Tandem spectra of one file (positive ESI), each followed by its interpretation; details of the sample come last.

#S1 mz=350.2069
- mz:69.0714 ab:8
- mz:72.0868 ab:6
- mz:86.0979 ab:75
- mz:120.0806 ab:20 [C8H10N+]
- mz:147.0703 ab:4
- mz:157.1332 ab:100 [C8H17N2O+ (loss of C10H11NO3)]
- mz:166.0880 ab:11
- mz:185.1266 ab:13
- mz:279.1655 ab:6
Call: Ion formula probably C18H28N3O4+. This spectrum alone may not be enough to confirm it. Estimated probability 0.56. It comes off at 11.7 min.

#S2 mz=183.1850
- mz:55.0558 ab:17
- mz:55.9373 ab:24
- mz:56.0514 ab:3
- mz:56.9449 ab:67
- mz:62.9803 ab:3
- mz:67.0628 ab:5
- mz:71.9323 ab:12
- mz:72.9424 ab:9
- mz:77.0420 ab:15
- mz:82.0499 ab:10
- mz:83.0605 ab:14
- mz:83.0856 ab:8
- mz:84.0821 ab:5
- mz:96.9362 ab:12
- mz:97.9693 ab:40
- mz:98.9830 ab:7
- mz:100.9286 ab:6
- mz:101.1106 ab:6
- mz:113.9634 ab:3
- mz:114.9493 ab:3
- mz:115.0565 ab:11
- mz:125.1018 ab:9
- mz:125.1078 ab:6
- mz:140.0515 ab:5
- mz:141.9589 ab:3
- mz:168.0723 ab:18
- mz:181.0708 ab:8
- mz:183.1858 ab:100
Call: Ion formula probably C11H23N2+. This spectrum alone may not be enough to confirm it. Some main peaks are unassigned, so the spectrum may be mixed. It comes off at 11.7 min.

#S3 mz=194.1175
- mz:51.0250 ab:8
- mz:55.9376 ab:7
- mz:56.9659 ab:5
- mz:58.0644 ab:21 [C3H8N+ (loss of C8H8O2)]
- mz:71.9281 ab:6
- mz:72.9412 ab:8
- mz:77.0408 ab:51
- mz:79.0563 ab:6
- mz:98.0662 ab:9
- mz:107.0485 ab:66 [C7H7O+ (loss of C4H9NO)]
- mz:134.8976 ab:5
- mz:135.0452 ab:100 [C8H7O2+ (loss of C3H9N)]
- mz:152.9016 ab:10
- mz:162.8982 ab:14
Call: Ion formula probably C11H16NO2+. Another ion of the same compound would help confirm this. Estimated probability 0.89. It comes off at 11.6 min.

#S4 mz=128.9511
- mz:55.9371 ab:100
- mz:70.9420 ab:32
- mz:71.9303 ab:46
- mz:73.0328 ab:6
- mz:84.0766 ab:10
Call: Likely inorganic or metal-containing ion. Estimated probability 0.80. It comes off at 11.6 min.

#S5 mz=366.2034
- mz:60.0475 ab:7
- mz:86.0975 ab:32 [C5H12N+]
- mz:87.0577 ab:6
- mz:120.0808 ab:11 [C8H10N+]
- mz:128.1079 ab:13 [C7H14NO+]
- mz:166.0874 ab:6 [C9H12NO2+]
- mz:173.1287 ab:100 [C8H17N2O2+ (loss of C10H11NO3)]
- mz:201.1229 ab:14 [C9H17N2O3+ (loss of C9H11NO2)]
Call: Tentatively Ser-Leu-Phe, CC(C)CC(NC(=O)C(N)CO)C(=O)NC(Cc1ccccc1)C(=O)O or a related isomer (C18H27N3O5, [M+H]+). Estimated probability 0.53. It comes off at 11.6 min.
Structure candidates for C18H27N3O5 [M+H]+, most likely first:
0.14 Ser-Leu-Phe, CC(C)CC(NC(=O)C(N)CO)C(=O)NC(Cc1ccccc1)C(=O)O
0.07 Ser-Ile-Phe, CCC(C)C(NC(=O)C(N)CO)C(=O)NC(Cc1ccccc1)C(=O)O
0.79 none of these

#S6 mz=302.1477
- mz:55.0584 ab:4
- mz:72.0862 ab:14
- mz:81.0418 ab:20
- mz:87.1012 ab:15
- mz:96.0835 ab:21
- mz:103.0573 ab:11
- mz:112.0759 ab:12 [C6H10NO+ (loss of C10H10N2O2)]
- mz:114.0456 ab:26 [C9H6+•]
- mz:118.0642 ab:24 [C8H8N+ (loss of C8H12N2O3)]
- mz:127.0437 ab:6
- mz:130.0641 ab:56
- mz:146.0612 ab:40 [C9H8NO+ (loss of C7H12N2O2)]
- mz:153.0681 ab:7
- mz:157.0730 ab:72
- mz:157.0899 ab:34 [C11H11N+•]
- mz:158.0621 ab:28
- mz:168.0703 ab:36
- mz:170.0962 ab:14 [C12H12N+ (loss of C4H8N2O3)]
- mz:175.0899 ab:22
- mz:198.0844 ab:39
- mz:229.1310 ab:12
- mz:256.1031 ab:35
- mz:256.1438 ab:57 [C15H18N3O+ (loss of CH2O2)]
- mz:284.1382 ab:69 [C16H18N3O2+ (loss of H2O)]
- mz:284.1502 ab:18
- mz:302.1446 ab:100
Call: Ion formula probably C16H20N3O3+. Estimated probability 0.58. It comes off at 11.6 min.
Structure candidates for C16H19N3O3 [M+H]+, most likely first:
0.38 CC(C)C1NC(=O)C2CC3(O)c4ccccc4NC3N2C1=O
0.62 none of these

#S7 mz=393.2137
- mz:69.0725 ab:5
- mz:86.1005 ab:26
- mz:120.0771 ab:11 [C3H10N3O2+]
- mz:120.0865 ab:7
- mz:138.0918 ab:11 [C8H12NO+]
- mz:141.1028 ab:27 [C7H13N2O+]
- mz:142.0840 ab:7
- mz:145.0854 ab:28 [C7H13O3+]
- mz:146.0613 ab:7 [C9H8NO+]
- mz:149.0329 ab:5
- mz:155.1171 ab:29 [C8H15N2O+]
- mz:157.0848 ab:15
- mz:168.0757 ab:5
- mz:170.0906 ab:24
- mz:171.0964 ab:28
- mz:183.1018 ab:35 [C10H15O3+]
- mz:183.1135 ab:22 [C9H15N2O2+]
- mz:200.1368 ab:100
- mz:204.0807 ab:21 [C15H10N+ (loss of C4H19N3O5)]
- mz:228.1371 ab:12
- mz:246.9545 ab:13
- mz:274.1115 ab:7
- mz:289.1647 ab:10 [C15H21N4O2+ (loss of C4H8O3)]
- mz:311.1687 ab:11
- mz:317.1557 ab:7
- mz:364.1317 ab:16
- mz:364.1506 ab:8
Call: Ion formula probably C19H29N4O5+. A better scan would help confirm this. Estimated probability 0.81. It comes off at 11.6 min.
Structure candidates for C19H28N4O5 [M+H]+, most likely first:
0.08 Gln-Val-Phe, CC(C)C(NC(=O)C(N)CCC(N)=O)C(=O)NC(Cc1ccccc1)C(=O)O
0.05 Asn-Leu-Phe, CC(C)CC(NC(=O)C(N)CC(N)=O)C(=O)NC(Cc1ccccc1)C(=O)O
0.05 Asn-Ile-Phe, CCC(C)C(NC(=O)C(N)CC(N)=O)C(=O)NC(Cc1ccccc1)C(=O)O
0.04 Leu-Asn-Phe, CC(C)CC(N)C(=O)NC(CC(N)=O)C(=O)NC(Cc1ccccc1)C(=O)O
0.78 none of these

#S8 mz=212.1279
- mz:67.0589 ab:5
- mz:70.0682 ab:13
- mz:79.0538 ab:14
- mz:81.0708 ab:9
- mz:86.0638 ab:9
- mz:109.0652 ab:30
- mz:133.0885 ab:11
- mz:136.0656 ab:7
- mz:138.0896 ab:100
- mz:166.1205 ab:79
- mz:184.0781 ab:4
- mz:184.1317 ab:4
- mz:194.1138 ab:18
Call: Ion C11H18NO3+, likely [M+H]+ of C11H17NO3; structure open. It comes off at 11.6 min.

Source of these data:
Source given for the study: vinegar
MS platform: Agilent 5977B,  TripleTOF5600
Run details: material: commercial vinegar
Project: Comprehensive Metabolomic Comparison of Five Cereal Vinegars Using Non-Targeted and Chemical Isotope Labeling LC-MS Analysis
